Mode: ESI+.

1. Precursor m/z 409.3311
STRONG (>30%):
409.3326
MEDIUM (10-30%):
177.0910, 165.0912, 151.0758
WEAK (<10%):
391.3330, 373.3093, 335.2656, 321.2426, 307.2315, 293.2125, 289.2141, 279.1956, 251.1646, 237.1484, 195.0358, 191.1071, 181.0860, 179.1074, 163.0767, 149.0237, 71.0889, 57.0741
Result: Mass differences fit 2 H2O to 373.3093. Candidate ion formulas, none certain: C25H45O4+ (score 0.53, explains 71%). The first would be C25H44O4 as [M+H]+. Assuming C25H45O4+: peaks explained: 373.3093 C25H41O2+, 321.2426 C20H33O3+, 293.2125 C18H29O3+, 279.1956 C17H27O3+, 251.1646 C15H23O3+, 237.1484 C14H21O3+, 191.1071 C12H15O2+, 181.0860 C10H13O3+, 179.1074 C11H15O2+, 177.0910 C11H13O2+, 165.0912 C10H13O2+, 163.0767 C10H11O2+, 151.0758 C9H11O2+. Retention time: 4.9 min.

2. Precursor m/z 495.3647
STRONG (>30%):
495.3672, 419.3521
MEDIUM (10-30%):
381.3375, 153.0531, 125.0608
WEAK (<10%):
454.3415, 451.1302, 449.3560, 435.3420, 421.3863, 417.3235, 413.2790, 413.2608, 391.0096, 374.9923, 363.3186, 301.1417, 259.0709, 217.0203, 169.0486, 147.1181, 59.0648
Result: Best ion formula, uncertain: C29H51O6+. This scan alone may not settle the call. Retention time: 4.9 min.
Peaks: 125.0608 C7H9O2+ | 147.1181 C11H15+ | 169.0486 C8H9O4+ | 381.3375 C24H45O3+ | 417.3235 C23H45O6+ (C6H6 lost) | 419.3521 C27H47O3+ (C2H4O3 lost) | 495.3672 precursor

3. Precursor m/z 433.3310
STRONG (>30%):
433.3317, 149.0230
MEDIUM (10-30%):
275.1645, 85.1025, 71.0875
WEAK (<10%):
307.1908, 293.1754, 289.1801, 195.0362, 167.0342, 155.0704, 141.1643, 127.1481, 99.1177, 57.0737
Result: Likely formula C27H44O4 ([M+H]+, ion C27H45O4+). Likely class: Benzene and substituted derivatives. Retention time: 4.9 min.
Possible structures for C27H44O4 [M+H]+ (probability): 2-O-decyl 1-O-nonyl benzene-1,2-dicarboxylate, CCCCCCCCCCOC(=O)c1ccccc1C(=O)OCCCCCCCCC: 30% | CC(C)CCCCCCCOC(=O)c1ccccc1C(=O)OCCCCCCC(C)C: 3% | CC(CCCOC(=O)c1ccccc1C(=O)OCCC(C)CC(C)(C)C)CC(C)(C)C (in silico): 3% | something else: 64%
Peaks: 99.1177 C7H15+ | 127.1481 C9H19+ | 141.1643 C10H21+ | 149.0230 C8H5O3+ | 275.1645 C17H23O3+ | 289.1801 C18H25O3+ | 293.1754 C17H25O4+ | 307.1908 C18H27O4+ | 433.3317 precursor

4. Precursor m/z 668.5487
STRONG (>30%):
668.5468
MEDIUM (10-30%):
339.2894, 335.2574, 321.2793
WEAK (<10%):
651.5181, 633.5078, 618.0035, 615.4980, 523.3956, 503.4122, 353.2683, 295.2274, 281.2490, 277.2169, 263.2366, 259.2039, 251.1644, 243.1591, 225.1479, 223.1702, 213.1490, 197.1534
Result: Best ion formula, uncertain: C39H74NO7+. Retention time: 4.9 min.
Peaks: 197.1534 C12H21O2+ | 213.1490 C12H21O3+ | 223.1702 C14H23O2+ | 225.1479 C13H21O3+ | 243.1591 C13H23O4+ | 251.1644 C15H23O3+ | 263.2366 C18H31O+ | 277.2169 C18H29O2+ | 281.2490 C18H33O2+ | 295.2274 C18H31O3+ | 321.2793 C21H37O2+ | 335.2574 C21H35O3+ | 339.2894 C21H39O3+ | 353.2683 C21H37O4+ | 615.4980 C39H67O5+ (2 H2O + NH3 lost) | 633.5078 C39H69O6+ (H2O + NH3 lost) | 651.5181 C39H71O7+ (NH3 lost) | 668.5468 precursor

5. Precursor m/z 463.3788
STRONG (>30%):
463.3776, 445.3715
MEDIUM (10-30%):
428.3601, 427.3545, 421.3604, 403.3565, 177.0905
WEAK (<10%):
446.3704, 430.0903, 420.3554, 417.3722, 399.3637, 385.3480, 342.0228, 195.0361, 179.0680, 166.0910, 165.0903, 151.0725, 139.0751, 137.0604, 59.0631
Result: Likely formula C29H50O4 ([M+H]+, ion C29H51O4+). Retention time: 5.0 min.
Possible structures for C29H50O4 [M+H]+ (probability): CC1=C(C)C(=O)C2(CCC(C)(O)CCCC(C)CCCC(C)CCCC(C)C)OC2(C)C1=O: 12% | Alpha-Tocospiro A, CC(=O)C1(O)C(C)=C(C)C(=O)C12CCC(C)(CCCC(C)CCCC(C)CCCC(C)C)O2: 11% | CC1=C(CCC(C)(O)CCCC(C)CCCC(C)CCCC(C)C)C(=O)C2(C)OC2(C)C1=O: 11% | CC(=O)C12OC(C)(CCCC(C)CCCC(C)CCCC(C)C)CCC1(O)C(=O)C(C)=C2C: 5% | CC1=C2CCC(C)(CCCC(C)CCCC(C)CCCC(C)C)OC23OC3(C)C(C)(O)C1=O: 3% | something else: 58%
Peaks: 137.0604 C8H9O2+ | 139.0751 C8H11O2+ | 165.0903 C10H13O2+ | 177.0905 C11H13O2+ | 385.3480 C27H45O+ (C2H6O3 lost) | 399.3637 C28H47O+ (CH2O2 + H2O lost) | 403.3565 C27H47O2+ (C2H4O2 lost) | 417.3722 C28H49O2+ (CH2O2 lost) | 427.3545 C29H47O2+ (2 H2O lost) | 445.3715 C29H49O3+ (H2O lost) | 463.3776 precursor

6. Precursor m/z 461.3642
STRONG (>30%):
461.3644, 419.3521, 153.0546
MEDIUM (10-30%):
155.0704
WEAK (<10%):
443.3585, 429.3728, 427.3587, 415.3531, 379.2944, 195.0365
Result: Best ion formula, uncertain: C29H49O4+. This spectrum alone may not be enough to confirm it. Retention time: 5.1 min.
Peaks: 153.0546 C8H9O3+ | 155.0704 C8H11O3+ | 419.3521 C27H47O3+ (C2H2O lost) | 461.3644 precursor

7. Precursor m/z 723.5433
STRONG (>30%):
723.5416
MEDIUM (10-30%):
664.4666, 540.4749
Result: A weak lead: SM 34:2;O2, C39H77N2O6P, [M+Na]+. Retention time: 5.2 min.
Peaks: 664.4666 C36H68NNaO6P+ (C3H9N lost) | 723.5416 precursor

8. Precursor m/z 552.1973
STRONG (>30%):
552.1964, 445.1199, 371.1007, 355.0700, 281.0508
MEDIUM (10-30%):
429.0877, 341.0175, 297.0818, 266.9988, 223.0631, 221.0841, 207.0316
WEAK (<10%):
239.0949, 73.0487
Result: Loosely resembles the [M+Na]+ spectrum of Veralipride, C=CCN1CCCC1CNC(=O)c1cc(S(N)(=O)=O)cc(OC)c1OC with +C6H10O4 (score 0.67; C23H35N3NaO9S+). Retention time: 5.3 min.

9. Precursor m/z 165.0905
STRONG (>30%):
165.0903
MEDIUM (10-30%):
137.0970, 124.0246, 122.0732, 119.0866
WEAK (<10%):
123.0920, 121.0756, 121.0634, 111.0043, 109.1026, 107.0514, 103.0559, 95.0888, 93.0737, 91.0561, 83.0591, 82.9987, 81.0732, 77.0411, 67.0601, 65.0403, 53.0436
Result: Best ion formula, uncertain: C10H13O2+. Possibly formed in the source. Retention time: 5.4 min.

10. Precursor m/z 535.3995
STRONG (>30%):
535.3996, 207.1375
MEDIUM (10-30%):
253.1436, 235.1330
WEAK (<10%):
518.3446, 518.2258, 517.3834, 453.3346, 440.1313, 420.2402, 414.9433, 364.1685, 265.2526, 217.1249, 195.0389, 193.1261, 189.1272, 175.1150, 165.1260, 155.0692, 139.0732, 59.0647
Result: Best ion formula, uncertain: C32H55O6+. Retention time: 5.4 min.
Peaks: 189.1272 C13H17O+ | 207.1375 C13H19O2+ | 235.1330 C14H19O3+ | 253.1436 C14H21O4+ | 265.2526 C18H33O+ | 453.3346 C30H45O3+ (C2H10O3 lost) | 535.3996 precursor

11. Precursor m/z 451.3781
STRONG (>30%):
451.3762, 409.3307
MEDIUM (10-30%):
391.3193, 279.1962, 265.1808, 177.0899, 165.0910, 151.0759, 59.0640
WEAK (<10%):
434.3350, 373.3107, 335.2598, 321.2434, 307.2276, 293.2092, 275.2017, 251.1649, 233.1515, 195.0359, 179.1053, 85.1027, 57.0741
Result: Mass differences fit C3H6 to 409.3307. Candidate ion formulas, none certain: C28H51O4+ (score 0.69, explains 67%). The first would be C28H50O4 as [M+H]+. Assuming C28H51O4+: fragment formulas: 409.3307 C25H45O4+, 391.3193 C25H43O3+, 373.3107 C25H41O2+, 335.2598 C21H35O3+, 321.2434 C20H33O3+, 307.2276 C19H31O3+, 279.1962 C17H27O3+, 265.1808 C16H25O3+, 251.1649 C15H23O3+, 177.0899 C11H13O2+, 165.0910 C10H13O2+, 151.0759 C9H11O2+. Retention time: 5.5 min.

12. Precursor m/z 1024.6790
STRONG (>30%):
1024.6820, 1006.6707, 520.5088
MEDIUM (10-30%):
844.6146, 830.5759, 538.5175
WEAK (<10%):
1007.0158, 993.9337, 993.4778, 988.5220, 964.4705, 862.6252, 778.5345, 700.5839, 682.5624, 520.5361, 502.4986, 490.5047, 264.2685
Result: Tentatively iGb3Cer d18:1/16:0, CCCCCCCCCCCCCC=CC(O)C(COC1OC(CO)C(OC2OC(CO)C(O)C(OC3OC(CO)C(O)C(O)C3O)C2O)C(O)C1O)NC(=O)CCCCCCCCCCCCCCC or a related isomer (C52H97NO18, [M+H]+). Retention time: 5.6 min.
Possible structures for C52H97NO18 [M+H]+ (probability): CCCCCCCCCCCCCC=CC(O)C(COC1OC(CO)C(OC2OC(CO)C(OC3OC(CO)C(O)C(O)C3O)C(O)C2O)C(O)C1O)NC(=O)CCCCCCCCCCCCCCC: 27% | iGb3Cer d18:1/16:0, CCCCCCCCCCCCCC=CC(O)C(COC1OC(CO)C(OC2OC(CO)C(O)C(OC3OC(CO)C(O)C(O)C3O)C2O)C(O)C1O)NC(=O)CCCCCCCCCCCCCCC: 7% | CCCCCCCCCCCCCC=CC(O)C(COC1OC(COC2OC(COC3OC(CO)C(O)C(O)C3O)C(O)C(O)C2O)C(O)C(O)C1O)NC(=O)CCCCCCCCCCCCCCC: 4% | something else: 62%
Peaks: 264.2685 C18H34N+ | 502.4986 C34H64NO+ | 682.5624 C40H76NO7+ | 778.5345 C40H76NO13+ | 830.5759 C45H82O13+• | 844.6146 C46H86NO12+ | 862.6252 C46H88NO13+ | 1006.6707 C52H96NO17+ (H2O lost) | 1024.6820 precursor

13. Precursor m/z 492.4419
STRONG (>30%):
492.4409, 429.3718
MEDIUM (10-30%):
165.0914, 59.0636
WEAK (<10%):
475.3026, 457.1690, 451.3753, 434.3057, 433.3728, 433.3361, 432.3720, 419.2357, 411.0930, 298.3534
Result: Best ion formula, uncertain: C31H58NO3+. Retention time: 5.6 min.
Peaks: 165.0914 C10H13O2+ | 429.3718 C29H49O2+ (C2H9NO lost) | 492.4409 precursor

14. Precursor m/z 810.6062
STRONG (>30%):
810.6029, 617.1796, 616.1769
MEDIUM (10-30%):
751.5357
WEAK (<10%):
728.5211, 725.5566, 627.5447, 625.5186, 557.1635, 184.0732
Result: The ion is C46H85NO8P+. Some main peaks are unassigned, so the spectrum may be mixed. Retention time: 5.8 min.

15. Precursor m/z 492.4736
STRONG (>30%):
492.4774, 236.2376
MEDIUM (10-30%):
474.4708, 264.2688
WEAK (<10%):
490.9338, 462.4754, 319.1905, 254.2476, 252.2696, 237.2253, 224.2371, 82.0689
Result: A weak lead: Cer 32:1;O2, C32H63NO3, [M+H-H2O]+. Retention time: 6.1 min.
Peaks: 224.2371 C15H30N+ | 236.2376 C16H30N+ | 252.2696 C17H34N+ | 254.2476 C16H32NO+ | 264.2688 C18H34N+ | 474.4708 C32H60NO+ (H2O lost) | 492.4774 precursor

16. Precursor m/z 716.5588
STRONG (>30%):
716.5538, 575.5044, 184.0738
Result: Likely the lipid PC O-32:2 (C40H78NO7P, [M+H]+). Retention time: 6.3 min.
Peaks: 184.0738 C5H15NO4P+ | 575.5044 C37H67O4+ | 716.5538 precursor

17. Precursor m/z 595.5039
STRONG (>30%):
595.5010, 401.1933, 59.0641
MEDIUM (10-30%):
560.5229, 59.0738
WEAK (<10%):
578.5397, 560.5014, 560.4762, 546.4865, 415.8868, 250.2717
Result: The ion is C35H67N2O5+. This ion alone may not settle the call. Retention time: 6.4 min.

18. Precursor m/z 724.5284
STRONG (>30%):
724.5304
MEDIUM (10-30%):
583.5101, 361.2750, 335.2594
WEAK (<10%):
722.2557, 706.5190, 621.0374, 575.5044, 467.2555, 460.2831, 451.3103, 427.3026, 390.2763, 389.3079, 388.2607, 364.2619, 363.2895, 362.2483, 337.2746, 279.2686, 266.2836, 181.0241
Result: Likely the lipid PE O-36:5 (C41H74NO7P, [M+H]+). Retention time: 6.4 min.
Peaks: 266.2836 C18H36N+ | 279.2686 C19H35O+ | 335.2594 C21H35O3+ | 337.2746 C21H37O3+ | 361.2750 C23H37O3+ | 363.2895 C23H39O3+ | 388.2607 C20H39NO4P+ | 390.2763 C20H41NO4P+ | 460.2831 C23H43NO6P+ | 467.2555 C25H40O6P+ | 575.5044 C37H67O4+ | 583.5101 C39H67O3+ | 706.5190 C41H73NO6P+ (H2O lost) | 724.5304 precursor

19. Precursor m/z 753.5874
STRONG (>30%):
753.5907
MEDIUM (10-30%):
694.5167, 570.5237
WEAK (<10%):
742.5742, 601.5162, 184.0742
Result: Likely the lipid SM 36:1;O2 (C41H83N2O6P, [M+Na]+). Retention time: 6.5 min.
Peaks: 694.5167 C38H74NNaO6P+ (C3H9N lost) | 753.5907 precursor

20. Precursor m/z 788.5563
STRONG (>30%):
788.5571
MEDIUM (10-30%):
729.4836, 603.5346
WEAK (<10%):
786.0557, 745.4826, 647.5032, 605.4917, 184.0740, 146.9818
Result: Likely the lipid PC O-36:5 (C44H80NO7P, [M+Na]+). This ion alone may not settle the call. Retention time: 6.5 min.
Peaks: 146.9818 C2H5NaO4P+ | 729.4836 C41H71NaO7P+ (C3H9N lost) | 788.5571 precursor

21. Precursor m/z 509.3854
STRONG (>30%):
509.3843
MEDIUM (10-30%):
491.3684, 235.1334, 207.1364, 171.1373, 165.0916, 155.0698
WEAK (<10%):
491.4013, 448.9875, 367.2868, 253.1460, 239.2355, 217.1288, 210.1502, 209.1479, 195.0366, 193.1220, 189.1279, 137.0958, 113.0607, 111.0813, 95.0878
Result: Likely formula C30H52O6 ([M+H]+, ion C30H53O6+). Retention time: 6.5 min.
Peaks: 111.0813 C7H11O+ | 113.0607 C6H9O2+ | 137.0958 C9H13O+ | 155.0698 C8H11O3+ | 165.0916 C10H13O2+ | 171.1373 C10H19O2+ | 189.1279 C13H17O+ | 193.1220 C12H17O2+ | 235.1334 C14H19O3+ | 239.2355 C16H31O+ | 367.2868 C22H39O4+ | 509.3843 precursor

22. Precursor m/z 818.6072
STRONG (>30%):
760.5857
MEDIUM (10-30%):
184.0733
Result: Best ion formula, uncertain: C48H85NO7P+. This scan alone may not settle the call. Some main peaks are unassigned, so the spectrum may be mixed. Retention time: 6.6 min.

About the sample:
Organism or sample type: Homo sapiens
Run details: method: QTOF positive mode; material: white subcutaneous adipose tissue
Title: Metabolomics Workbench ST000662 - GNPS - Lipidomics of hormone-sensitive lipase variants
MassIVE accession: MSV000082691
